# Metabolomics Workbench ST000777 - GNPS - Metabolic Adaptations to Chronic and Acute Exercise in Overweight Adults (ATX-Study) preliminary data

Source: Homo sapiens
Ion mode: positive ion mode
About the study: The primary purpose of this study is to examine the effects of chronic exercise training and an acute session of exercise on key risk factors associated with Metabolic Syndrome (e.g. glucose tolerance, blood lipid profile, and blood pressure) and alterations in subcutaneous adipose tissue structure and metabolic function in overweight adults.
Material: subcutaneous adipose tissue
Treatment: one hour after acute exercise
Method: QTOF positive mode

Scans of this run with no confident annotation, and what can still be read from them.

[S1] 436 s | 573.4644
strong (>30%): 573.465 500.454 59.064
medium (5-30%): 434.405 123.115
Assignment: Tentative composition C35H66KO3+. Another ion of the same compound would help confirm this.

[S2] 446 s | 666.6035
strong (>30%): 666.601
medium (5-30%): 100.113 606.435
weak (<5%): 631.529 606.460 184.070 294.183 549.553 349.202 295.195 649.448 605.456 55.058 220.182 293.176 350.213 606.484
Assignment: Fragments with one fitting formula: 100.113 C6H14N+. Formula candidates: C41H80NO5+ 0.27.

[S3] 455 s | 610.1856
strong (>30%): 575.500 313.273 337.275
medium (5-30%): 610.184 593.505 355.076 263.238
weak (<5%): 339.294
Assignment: Reads as siloxane background ion. This scan alone may not settle the call.
